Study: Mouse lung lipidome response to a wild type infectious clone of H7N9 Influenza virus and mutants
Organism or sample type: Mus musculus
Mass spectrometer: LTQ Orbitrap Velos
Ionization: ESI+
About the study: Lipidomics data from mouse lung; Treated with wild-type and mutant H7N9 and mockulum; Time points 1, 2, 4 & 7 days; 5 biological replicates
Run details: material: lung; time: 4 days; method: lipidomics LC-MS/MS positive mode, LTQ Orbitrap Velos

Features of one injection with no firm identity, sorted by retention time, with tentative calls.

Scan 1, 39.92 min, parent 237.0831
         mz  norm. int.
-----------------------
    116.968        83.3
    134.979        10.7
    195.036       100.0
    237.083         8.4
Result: Likely calcium adduct ion: CaC8H21O3S+. Estimated probability 0.93.

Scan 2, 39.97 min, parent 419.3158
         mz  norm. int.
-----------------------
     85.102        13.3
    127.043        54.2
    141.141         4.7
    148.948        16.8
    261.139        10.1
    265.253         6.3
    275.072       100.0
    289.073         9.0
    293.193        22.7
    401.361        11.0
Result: Ion formula probably C26H43O4+. Much of the strong signal is not assigned to this ion.

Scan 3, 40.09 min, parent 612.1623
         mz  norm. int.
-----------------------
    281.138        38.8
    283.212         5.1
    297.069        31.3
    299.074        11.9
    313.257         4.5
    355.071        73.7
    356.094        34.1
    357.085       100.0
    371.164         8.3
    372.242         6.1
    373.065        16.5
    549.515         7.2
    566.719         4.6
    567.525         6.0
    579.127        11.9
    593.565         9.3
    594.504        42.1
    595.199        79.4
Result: Likely siloxane background ion. A better scan would help confirm this. Estimated probability 0.93.

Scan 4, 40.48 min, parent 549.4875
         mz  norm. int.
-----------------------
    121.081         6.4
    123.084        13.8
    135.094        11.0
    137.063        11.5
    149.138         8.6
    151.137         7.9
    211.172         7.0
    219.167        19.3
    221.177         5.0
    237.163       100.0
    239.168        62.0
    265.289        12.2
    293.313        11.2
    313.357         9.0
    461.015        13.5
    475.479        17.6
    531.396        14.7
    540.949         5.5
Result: Composition C35H65O4+; not identified further. A better scan would help confirm this.

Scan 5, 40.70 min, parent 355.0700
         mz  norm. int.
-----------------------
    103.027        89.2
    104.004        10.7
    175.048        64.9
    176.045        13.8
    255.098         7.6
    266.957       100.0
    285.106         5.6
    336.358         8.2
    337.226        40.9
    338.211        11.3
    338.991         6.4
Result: Likely siloxane background ion. A better scan would help confirm this. Estimated probability 0.93.

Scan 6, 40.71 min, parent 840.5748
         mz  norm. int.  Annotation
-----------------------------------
     91.055         5.1     C7H7+
     95.086         7.5    C7H11+
    109.101         5.1    C8H13+
    119.086         4.1    C9H11+
    131.086         4.5   C10H11+
    198.974       100.0
    216.985         6.0
    239.237         4.5  C16H31O+
    313.274        11.5 C19H37O3+
    373.212         6.6
    385.274         5.2 C25H37O3+
    561.260         5.6
    583.242         4.8
    623.504        66.2
Result: Ion formula probably C46H83NO10P+. Estimated probability 0.66.

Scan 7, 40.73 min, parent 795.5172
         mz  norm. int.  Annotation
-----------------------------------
    183.117         6.9   C14H15+
    185.131         7.1
    213.164        10.6   C16H21+
    227.180         8.2   C17H23+
    269.227        17.1   C20H29+
    283.242        11.7   C21H31+
    293.227        27.6   C22H29+
    311.237        70.0  C22H31O+
    313.274       100.0 C19H37O3+
    337.274         7.1 C21H37O3+
    339.290         8.2 C21H39O3+
    367.262        80.1
    385.274        14.6 C25H37O3+
    457.232        18.9
    459.248        18.2
    623.503        54.6
    641.513         9.1
    795.520         9.6 C44H76O10P+ precursor
Result: Ion C44H76O10P+, likely [M+H-H2O]+ of C44H77O11P; structure open. Class: Glycerophospholipids. Estimated probability 0.96.

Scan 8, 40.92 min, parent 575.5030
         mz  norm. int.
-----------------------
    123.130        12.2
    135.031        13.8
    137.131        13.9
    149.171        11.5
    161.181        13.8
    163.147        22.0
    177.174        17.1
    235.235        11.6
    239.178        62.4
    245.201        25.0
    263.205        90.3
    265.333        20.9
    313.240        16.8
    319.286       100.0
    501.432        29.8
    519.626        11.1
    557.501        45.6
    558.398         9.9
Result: Ion formula probably C37H67O4+.

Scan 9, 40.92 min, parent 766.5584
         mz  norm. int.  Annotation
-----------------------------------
     95.086         4.9    C7H11+
    198.974        31.4
    237.221         5.9  C16H29O+
    239.237         4.7  C16H31O+
    311.258         7.9 C19H35O3+
    313.274         6.5 C19H37O3+
    549.487       100.0 C35H65O4+
Result: Ion formula probably C40H81NO10P+. Estimated probability 0.54.

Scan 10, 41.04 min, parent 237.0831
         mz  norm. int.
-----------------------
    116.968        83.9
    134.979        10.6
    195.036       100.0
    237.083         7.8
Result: Likely calcium adduct ion: CaC8H21O3S+. Estimated probability 0.93.

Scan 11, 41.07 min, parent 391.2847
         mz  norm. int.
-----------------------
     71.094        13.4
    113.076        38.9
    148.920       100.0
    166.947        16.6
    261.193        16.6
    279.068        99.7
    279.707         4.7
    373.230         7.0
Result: Ion formula probably C24H39O4+. A better scan would help confirm this. Much of the strong signal is not assigned to this ion.

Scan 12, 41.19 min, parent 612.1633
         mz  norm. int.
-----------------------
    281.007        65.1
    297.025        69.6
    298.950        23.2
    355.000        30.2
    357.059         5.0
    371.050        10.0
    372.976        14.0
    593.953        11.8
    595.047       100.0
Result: Likely siloxane background ion. A better scan would help confirm this. Estimated probability 0.93.

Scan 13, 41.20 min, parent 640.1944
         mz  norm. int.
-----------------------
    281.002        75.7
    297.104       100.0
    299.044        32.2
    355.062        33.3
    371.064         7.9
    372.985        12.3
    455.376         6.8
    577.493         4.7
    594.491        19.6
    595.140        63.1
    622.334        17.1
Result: Losses from the precursor: C2H7N to 595.140.

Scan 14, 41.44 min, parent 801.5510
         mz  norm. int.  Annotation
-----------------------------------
    203.075         5.7
    219.113       100.0 C12H15N2O2+
    728.539         7.3 C46H70N3O4+ (C2H3NO2 lost)
    783.863        10.6
    784.512        32.5
Result: Ion C48H73N4O6+, likely [M+NH4]+ of C48H69N3O6; structure open. Class: Benzene and substituted derivatives. This ion alone may not settle the call. Estimated probability 0.75.

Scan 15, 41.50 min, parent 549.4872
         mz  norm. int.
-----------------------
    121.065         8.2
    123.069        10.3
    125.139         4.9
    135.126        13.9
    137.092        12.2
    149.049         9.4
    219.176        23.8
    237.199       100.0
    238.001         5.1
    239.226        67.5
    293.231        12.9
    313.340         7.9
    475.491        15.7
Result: Composition C35H65O4+; not identified further. A better scan would help confirm this.

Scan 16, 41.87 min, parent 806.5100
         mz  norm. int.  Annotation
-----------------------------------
    241.100         8.1
    370.127        53.8 C18H21NNaO6+
    371.109         5.5
    588.352       100.0 C34H49N2NaO5+•
    589.372        13.8 C35H52NNaO5+•
Result: Ion C48H69N3NaO6+, likely [M+Na]+ of C48H69N3O6; structure open. Class: Benzene and substituted derivatives. A better scan would help confirm this. Estimated probability 0.75.
Structure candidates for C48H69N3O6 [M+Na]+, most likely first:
  Irganox 3114, CC(C)(C)c1cc(Cn2c(=O)n(Cc3cc(C(C)(C)C)c(O)c(C(C)(C)C)c3)c(=O)n(Cc3cc(C(C)(C)C)c(O)c(C(C)(C)C)c3)c2=O)cc(C(C)(C)C)c1O (30%)
  other (70%)

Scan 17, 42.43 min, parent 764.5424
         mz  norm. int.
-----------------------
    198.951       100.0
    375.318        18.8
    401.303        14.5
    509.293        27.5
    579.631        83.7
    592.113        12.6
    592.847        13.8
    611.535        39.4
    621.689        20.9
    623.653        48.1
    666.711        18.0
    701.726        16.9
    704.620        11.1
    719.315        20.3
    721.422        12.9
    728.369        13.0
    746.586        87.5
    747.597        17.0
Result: Ion formula probably C40H79NO10P+. Much of the strong signal is not assigned to this ion.

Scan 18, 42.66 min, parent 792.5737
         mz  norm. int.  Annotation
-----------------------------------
     95.086         7.7    C7H11+
    109.101         5.4    C8H13+
    123.117         4.5    C9H15+
    198.974        34.2
    239.237         4.3  C16H31O+
    263.237         4.7  C18H31O+
    313.274         8.4 C19H37O3+
    337.274         8.6 C21H37O3+
    575.503       100.0 C37H67O4+
Result: Ion formula probably C42H83NO10P+. Estimated probability 0.62.

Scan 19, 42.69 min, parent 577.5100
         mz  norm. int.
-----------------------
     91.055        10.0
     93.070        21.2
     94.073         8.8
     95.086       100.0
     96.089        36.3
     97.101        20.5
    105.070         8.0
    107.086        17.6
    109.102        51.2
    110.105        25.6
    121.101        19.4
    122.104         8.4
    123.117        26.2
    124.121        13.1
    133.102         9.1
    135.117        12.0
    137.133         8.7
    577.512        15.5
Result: Fragments with one fitting formula: 137.133 C10H17+, 135.117 C10H15+, 133.102 C10H13+, 123.117 C9H15+, 121.101 C9H13+, 109.102 C8H13+, 107.086 C8H11+, 105.070 C8H9+, 97.101 C7H13+, 95.086 C7H11+, 93.070 C7H9+, 91.055 C7H7+.

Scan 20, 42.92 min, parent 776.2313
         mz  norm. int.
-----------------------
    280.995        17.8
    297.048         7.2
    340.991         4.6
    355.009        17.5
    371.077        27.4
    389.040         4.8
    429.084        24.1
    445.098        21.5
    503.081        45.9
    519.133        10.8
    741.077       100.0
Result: Likely siloxane background ion. A better scan would help confirm this. Estimated probability 0.93.

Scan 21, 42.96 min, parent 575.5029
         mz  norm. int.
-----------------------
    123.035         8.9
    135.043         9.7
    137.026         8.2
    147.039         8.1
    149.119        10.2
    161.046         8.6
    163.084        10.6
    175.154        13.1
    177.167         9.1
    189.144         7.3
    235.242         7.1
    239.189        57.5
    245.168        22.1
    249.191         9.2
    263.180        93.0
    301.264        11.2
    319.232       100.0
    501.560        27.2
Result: Ion formula probably C37H67O4+. A better scan would help confirm this.

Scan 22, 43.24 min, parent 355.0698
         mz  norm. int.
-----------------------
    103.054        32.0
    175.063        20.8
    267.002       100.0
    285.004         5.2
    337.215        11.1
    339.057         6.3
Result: Likely siloxane background ion. A better scan would help confirm this. Estimated probability 0.93.

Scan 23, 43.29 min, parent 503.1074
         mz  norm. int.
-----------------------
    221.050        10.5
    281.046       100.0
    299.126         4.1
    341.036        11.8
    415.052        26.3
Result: Likely siloxane background ion. A better scan would help confirm this. Estimated probability 0.93.

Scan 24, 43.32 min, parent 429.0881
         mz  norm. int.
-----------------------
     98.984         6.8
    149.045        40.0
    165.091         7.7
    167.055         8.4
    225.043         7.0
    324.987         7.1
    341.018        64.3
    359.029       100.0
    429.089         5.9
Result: Likely siloxane background ion. Estimated probability 0.95.

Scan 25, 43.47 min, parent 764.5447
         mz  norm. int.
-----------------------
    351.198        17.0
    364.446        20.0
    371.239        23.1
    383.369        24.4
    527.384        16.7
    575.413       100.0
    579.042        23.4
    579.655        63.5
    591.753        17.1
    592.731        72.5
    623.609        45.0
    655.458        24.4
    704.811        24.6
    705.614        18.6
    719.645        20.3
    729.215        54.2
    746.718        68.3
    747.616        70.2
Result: Ion formula probably C40H79NO10P+. Much of the strong signal is not assigned to this ion.
